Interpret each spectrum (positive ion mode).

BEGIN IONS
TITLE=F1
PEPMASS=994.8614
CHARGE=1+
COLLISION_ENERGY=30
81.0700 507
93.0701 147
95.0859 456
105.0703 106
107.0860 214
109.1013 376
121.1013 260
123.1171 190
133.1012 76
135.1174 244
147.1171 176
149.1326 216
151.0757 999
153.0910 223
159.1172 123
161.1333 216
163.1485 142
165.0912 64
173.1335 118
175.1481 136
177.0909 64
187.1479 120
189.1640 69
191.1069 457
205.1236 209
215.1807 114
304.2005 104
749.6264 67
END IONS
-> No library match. Formula: undetermined. Fragments with one fitting formula: 151.0757 C9H11O2+, 121.1013 C9H13+, 109.1013 C8H13+, 95.0859 C7H11+, 81.0700 C6H9+. It comes off at 10.3 min.

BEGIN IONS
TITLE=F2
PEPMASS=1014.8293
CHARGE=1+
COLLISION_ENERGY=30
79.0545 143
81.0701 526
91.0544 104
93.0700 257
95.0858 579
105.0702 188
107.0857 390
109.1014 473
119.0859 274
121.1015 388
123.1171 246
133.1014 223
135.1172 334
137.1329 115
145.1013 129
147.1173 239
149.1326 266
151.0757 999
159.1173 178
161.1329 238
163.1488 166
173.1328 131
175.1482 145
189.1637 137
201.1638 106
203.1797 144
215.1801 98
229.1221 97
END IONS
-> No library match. Formula: undetermined. Fragments with one fitting formula: 151.0757 C9H11O2+, 109.1014 C8H13+, 107.0857 C8H11+, 95.0858 C7H11+, 81.0701 C6H9+. It comes off at 10.1 min.

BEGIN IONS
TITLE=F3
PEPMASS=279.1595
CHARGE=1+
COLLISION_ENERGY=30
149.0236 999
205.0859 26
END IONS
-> Tentatively Dibutyl phthalate, CCCCOC(=O)c1ccccc1C(=O)OCCCC or a related isomer (C16H22O4, [M+H]+). It comes off at 10.4 min.
Candidates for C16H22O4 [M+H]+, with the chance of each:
Dibutyl phthalate, CCCCOC(=O)c1ccccc1C(=O)OCCCC, p=0.48
Diisobutyl phthalate, CC(C)COC(=O)c1ccccc1C(=O)OCC(C)C, p=0.07
Octyl hydrogen phthalate, CCCCCCCCOC(=O)c1ccccc1C(=O)O, p=0.06
Butyl isobutyl phthalate, CCCCOC(=O)c1ccccc1C(=O)OCC(C)C, p=0.03
not listed, p=0.36

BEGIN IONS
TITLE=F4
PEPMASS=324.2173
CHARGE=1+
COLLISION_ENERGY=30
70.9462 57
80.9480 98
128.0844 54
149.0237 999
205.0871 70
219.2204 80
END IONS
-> C18H30NO4+; most likely C18H26O4 as [M+NH4]+. No structure assigned. Likely class: Benzene and substituted derivatives. It comes off at 10.5 min.
Candidates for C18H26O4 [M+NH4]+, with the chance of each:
1-O-butyl 2-O-hexyl benzene-1,2-dicarboxylate, CCCCCCOC(=O)c1ccccc1C(=O)OCCCC, p=0.12
not listed, p=0.88

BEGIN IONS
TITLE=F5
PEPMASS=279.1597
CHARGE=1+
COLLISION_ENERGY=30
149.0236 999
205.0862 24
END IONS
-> Tentatively Dibutyl phthalate, CCCCOC(=O)c1ccccc1C(=O)OCCCC or a related isomer (C16H22O4, [M+H]+). Likely class: Benzene and substituted derivatives. It comes off at 10.3 min.
Candidates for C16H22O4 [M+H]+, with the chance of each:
Dibutyl phthalate, CCCCOC(=O)c1ccccc1C(=O)OCCCC, p=0.48
Diisobutyl phthalate, CC(C)COC(=O)c1ccccc1C(=O)OCC(C)C, p=0.07
Octyl hydrogen phthalate, CCCCCCCCOC(=O)c1ccccc1C(=O)O, p=0.06
Butyl isobutyl phthalate, CCCCOC(=O)c1ccccc1C(=O)OCC(C)C, p=0.03
not listed, p=0.36

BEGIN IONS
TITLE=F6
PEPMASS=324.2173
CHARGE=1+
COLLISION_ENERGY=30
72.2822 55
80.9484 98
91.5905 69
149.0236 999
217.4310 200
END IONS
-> Best ion formula, uncertain: C18H30NO4+. Likely class: Benzene and substituted derivatives. It comes off at 10.4 min.

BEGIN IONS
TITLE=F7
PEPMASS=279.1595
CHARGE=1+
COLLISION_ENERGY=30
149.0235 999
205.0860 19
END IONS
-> Tentatively Dibutyl phthalate, CCCCOC(=O)c1ccccc1C(=O)OCCCC or a related isomer (C16H22O4, [M+H]+). It comes off at 10.1 min.
Candidates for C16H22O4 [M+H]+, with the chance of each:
Dibutyl phthalate, CCCCOC(=O)c1ccccc1C(=O)OCCCC, p=0.47
Diisobutyl phthalate, CC(C)COC(=O)c1ccccc1C(=O)OCC(C)C, p=0.06
Octyl hydrogen phthalate, CCCCCCCCOC(=O)c1ccccc1C(=O)O, p=0.05
not listed, p=0.42

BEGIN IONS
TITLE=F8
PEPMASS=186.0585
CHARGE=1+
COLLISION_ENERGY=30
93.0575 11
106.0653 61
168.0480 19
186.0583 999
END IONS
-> Best ion formula, uncertain: C8H12NO2S+. This spectrum alone may not be enough to confirm it. It comes off at 10.5 min.

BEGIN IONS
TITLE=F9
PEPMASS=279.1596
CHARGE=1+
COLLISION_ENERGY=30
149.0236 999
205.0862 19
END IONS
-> Tentatively Dibutyl phthalate, CCCCOC(=O)c1ccccc1C(=O)OCCCC or a related isomer (C16H22O4, [M+H]+). It comes off at 10.2 min.
Candidates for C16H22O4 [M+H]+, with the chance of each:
Dibutyl phthalate, CCCCOC(=O)c1ccccc1C(=O)OCCCC, p=0.47
Octyl hydrogen phthalate, CCCCCCCCOC(=O)c1ccccc1C(=O)O, p=0.05
Diisobutyl phthalate, CC(C)COC(=O)c1ccccc1C(=O)OCC(C)C, p=0.05
not listed, p=0.43

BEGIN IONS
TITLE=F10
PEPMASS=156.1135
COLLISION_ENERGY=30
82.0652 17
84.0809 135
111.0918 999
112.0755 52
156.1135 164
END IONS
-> C7H14N3O+; most likely C7H13N3O as [M+H]+. No structure assigned. Likely class: Carboxylic acids and derivatives. It comes off at 10.4 min.

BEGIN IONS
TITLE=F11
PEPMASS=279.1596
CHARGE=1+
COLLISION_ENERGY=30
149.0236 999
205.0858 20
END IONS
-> Tentatively Dibutyl phthalate, CCCCOC(=O)c1ccccc1C(=O)OCCCC or a related isomer (C16H22O4, [M+H]+). Likely class: Benzene and substituted derivatives. It comes off at 10.3 min.
Candidates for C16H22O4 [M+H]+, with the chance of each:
Dibutyl phthalate, CCCCOC(=O)c1ccccc1C(=O)OCCCC, p=0.47
Diisobutyl phthalate, CC(C)COC(=O)c1ccccc1C(=O)OCC(C)C, p=0.06
Octyl hydrogen phthalate, CCCCCCCCOC(=O)c1ccccc1C(=O)O, p=0.05
not listed, p=0.42

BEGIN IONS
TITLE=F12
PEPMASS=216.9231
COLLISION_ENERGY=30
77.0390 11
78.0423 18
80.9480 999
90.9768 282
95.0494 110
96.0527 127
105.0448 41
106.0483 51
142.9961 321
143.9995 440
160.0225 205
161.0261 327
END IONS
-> Likely salt cluster ion: C2O2ClF3Na3+. The spectrum may be mixed. It comes off at 10.2 min.

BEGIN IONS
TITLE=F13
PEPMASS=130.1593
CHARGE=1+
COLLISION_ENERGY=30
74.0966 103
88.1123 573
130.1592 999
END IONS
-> The ion is C8H20N+. Likely class: Organonitrogen compounds. It comes off at 10.2 min.

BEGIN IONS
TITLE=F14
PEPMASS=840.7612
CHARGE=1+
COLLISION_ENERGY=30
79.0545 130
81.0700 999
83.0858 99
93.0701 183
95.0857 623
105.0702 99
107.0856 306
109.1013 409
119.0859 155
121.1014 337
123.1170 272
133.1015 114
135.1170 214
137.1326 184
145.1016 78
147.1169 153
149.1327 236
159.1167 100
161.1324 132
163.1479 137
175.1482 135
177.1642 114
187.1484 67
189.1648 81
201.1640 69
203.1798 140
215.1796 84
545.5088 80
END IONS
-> C58H98NO2+; most likely C58H94O2 as [M+NH4]+. No structure assigned. It comes off at 10.3 min.

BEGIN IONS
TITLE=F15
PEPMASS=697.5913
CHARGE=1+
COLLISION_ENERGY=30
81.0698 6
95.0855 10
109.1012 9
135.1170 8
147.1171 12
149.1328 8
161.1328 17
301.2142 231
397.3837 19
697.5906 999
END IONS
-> C47H78NaO2+; most likely C47H78O2 as [M+Na]+. No structure assigned. Likely class: Steroids and steroid derivatives. It comes off at 10.3 min.
Candidates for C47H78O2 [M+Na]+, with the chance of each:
CCCCCC=CCC=CCC=CCCCCC(=O)OC1CCC2(C)C(=CCC3C2CCC2(C)C(C(C)CCC(CC)C(C)C)CCC32)C1, p=0.30
not listed, p=0.70

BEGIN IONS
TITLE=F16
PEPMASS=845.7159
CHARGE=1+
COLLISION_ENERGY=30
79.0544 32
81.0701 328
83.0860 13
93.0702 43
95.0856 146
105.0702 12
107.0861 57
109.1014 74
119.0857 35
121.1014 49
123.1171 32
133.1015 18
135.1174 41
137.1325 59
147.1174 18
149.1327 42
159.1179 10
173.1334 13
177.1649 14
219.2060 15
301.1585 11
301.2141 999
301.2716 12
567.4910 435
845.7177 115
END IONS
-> Best ion formula, uncertain: C58H94NaO2+. This ion alone may not settle the call. It comes off at 10.3 min.

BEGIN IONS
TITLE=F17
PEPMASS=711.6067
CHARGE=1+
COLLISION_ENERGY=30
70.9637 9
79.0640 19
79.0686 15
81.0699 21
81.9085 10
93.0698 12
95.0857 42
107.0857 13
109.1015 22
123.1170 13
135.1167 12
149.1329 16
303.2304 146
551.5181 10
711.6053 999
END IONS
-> C48H80NaO2+; most likely C48H80O2 as [M+Na]+. No structure assigned. Likely class: Steroids and steroid derivatives. This ion alone may not settle the call. It comes off at 10.4 min.

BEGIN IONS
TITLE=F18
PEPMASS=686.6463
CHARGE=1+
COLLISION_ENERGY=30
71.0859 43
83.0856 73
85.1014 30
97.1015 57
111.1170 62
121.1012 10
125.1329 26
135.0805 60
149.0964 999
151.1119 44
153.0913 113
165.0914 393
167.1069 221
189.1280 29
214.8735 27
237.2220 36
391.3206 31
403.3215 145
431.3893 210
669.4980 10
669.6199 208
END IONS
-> Tentatively CCCCCCCCCCCCCCCC(=O)Oc1c(C)c(C)c2c(c1C)CCC(C)(CCCC(C)CCCC(C)CCCC(C)C)O2 or a related isomer (C45H80O3, [M+NH4]+). Likely class: Prenol lipids. It comes off at 10.2 min.
Candidates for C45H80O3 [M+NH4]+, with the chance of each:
CCCCCCCCCCCCCCCC(=O)Oc1c(C)c(C)c2c(c1C)CCC(C)(CCCC(C)CCCC(C)CCCC(C)C)O2, p=0.68
CCCCCCCCCCCCCCCCC1(C)CCc2c(C)c(OC(=O)CCCCCCCCCCCCCCC)c(C)c(C)c2O1, p=0.10
not listed, p=0.22

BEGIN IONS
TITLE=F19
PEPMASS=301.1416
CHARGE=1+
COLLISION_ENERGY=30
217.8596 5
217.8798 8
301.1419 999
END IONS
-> The ion is C16H22NaO4+. A better scan would help confirm this. It comes off at 10.4 min.

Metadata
Sample origin: Arabidopsis thaliana
MS platform: Thermo Q Exactive HF hybrid Orbitrap
Method: lipidomics, CSH C18, positive mode
Material: plant tissue
Project: Arabidopsis Nit1 knockout metabolomics
